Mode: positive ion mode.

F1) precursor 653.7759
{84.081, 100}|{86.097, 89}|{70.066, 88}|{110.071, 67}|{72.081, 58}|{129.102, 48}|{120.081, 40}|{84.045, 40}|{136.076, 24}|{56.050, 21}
By mass alone: 120.081 C8H10N+, 110.071 C5H8N3+, 86.097 C5H12N+, 84.081 C5H10N+, 84.045 C4H6NO+, 72.081 C4H10N+, 70.066 C4H8N+, 56.050 C3H6N+. Often a marker: 120.081 (phenylalanine immonium), 110.071 (histidine immonium), 84.081 (lysine or pipecolate immonium); isomers are possible. Observed at 5.9 min.

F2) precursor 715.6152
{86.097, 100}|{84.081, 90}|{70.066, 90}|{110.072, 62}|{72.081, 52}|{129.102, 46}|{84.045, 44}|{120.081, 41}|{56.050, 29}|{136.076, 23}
By mass alone: 120.081 C8H10N+, 86.097 C5H12N+, 84.081 C5H10N+, 84.045 C4H6NO+, 72.081 C4H10N+, 70.066 C4H8N+, 56.050 C3H6N+. Often a marker: 120.081 (phenylalanine immonium), 86.097 (leucine or isoleucine immonium), 84.081 (lysine or pipecolate immonium); isomers are possible. Observed at 5.9 min.

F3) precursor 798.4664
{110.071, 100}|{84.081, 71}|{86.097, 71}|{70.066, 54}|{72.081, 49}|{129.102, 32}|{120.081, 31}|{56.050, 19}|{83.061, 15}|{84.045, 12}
By mass alone: 120.081 C8H10N+, 86.097 C5H12N+, 84.081 C5H10N+, 84.045 C4H6NO+, 83.061 C4H7N2+, 72.081 C4H10N+, 70.066 C4H8N+, 56.050 C3H6N+. Often a marker: 120.081 (phenylalanine immonium), 84.081 (lysine or pipecolate immonium), 70.066 (proline immonium); isomers are possible. Observed at 5.8 min.

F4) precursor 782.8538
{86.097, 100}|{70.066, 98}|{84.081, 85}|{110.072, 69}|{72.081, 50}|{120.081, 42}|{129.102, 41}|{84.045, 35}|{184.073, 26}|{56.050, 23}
By mass alone: 120.081 C8H10N+, 86.097 C5H12N+, 84.081 C5H10N+, 84.045 C4H6NO+, 72.081 C4H10N+, 70.066 C4H8N+, 56.050 C3H6N+. Often a marker: 120.081 (phenylalanine immonium), 84.081 (lysine or pipecolate immonium), 84.045 (glutamate or glutamine fragment); isomers are possible. Observed at 5.9 min.

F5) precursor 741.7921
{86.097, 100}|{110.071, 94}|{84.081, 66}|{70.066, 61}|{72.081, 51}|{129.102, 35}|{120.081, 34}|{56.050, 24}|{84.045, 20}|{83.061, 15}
By mass alone: 120.081 C8H10N+, 86.097 C5H12N+, 84.081 C5H10N+, 84.045 C4H6NO+, 83.061 C4H7N2+, 72.081 C4H10N+, 70.066 C4H8N+, 56.050 C3H6N+. Often a marker: 120.081 (phenylalanine immonium), 84.081 (lysine or pipecolate immonium), 84.045 (glutamate or glutamine fragment); isomers are possible. Observed at 5.7 min.

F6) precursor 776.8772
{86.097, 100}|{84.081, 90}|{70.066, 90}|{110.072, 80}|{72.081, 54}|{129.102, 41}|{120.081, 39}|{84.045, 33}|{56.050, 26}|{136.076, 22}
By mass alone: 120.081 C8H10N+, 86.097 C5H12N+, 84.081 C5H10N+, 84.045 C4H6NO+, 72.081 C4H10N+, 70.066 C4H8N+, 56.050 C3H6N+. Often a marker: 120.081 (phenylalanine immonium), 84.081 (lysine or pipecolate immonium), 84.045 (glutamate or glutamine fragment); isomers are possible. Observed at 5.8 min.

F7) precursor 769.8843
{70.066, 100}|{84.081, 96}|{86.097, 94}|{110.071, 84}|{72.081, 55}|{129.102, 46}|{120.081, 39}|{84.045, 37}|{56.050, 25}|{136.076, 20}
By mass alone: 120.081 C8H10N+, 86.097 C5H12N+, 84.081 C5H10N+, 84.045 C4H6NO+, 72.081 C4H10N+, 70.066 C4H8N+, 56.050 C3H6N+. Often a marker: 120.081 (phenylalanine immonium), 84.081 (lysine or pipecolate immonium), 84.045 (glutamate or glutamine fragment); isomers are possible. Observed at 5.9 min.

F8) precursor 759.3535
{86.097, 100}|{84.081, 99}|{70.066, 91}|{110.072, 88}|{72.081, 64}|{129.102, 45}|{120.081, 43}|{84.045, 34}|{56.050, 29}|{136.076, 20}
By mass alone: 120.081 C8H10N+, 86.097 C5H12N+, 84.081 C5H10N+, 84.045 C4H6NO+, 72.081 C4H10N+, 70.066 C4H8N+, 56.050 C3H6N+. Often a marker: 120.081 (phenylalanine immonium), 84.081 (lysine or pipecolate immonium), 84.045 (glutamate or glutamine fragment); isomers are possible. Observed at 5.9 min.

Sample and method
Source: Golden Syrian hamster
MS platform: Q Exactive Plus
Health: infected with Leishmania donovani
Method: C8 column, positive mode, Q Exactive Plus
Material: spleen
Treatment: antibiotics
Title: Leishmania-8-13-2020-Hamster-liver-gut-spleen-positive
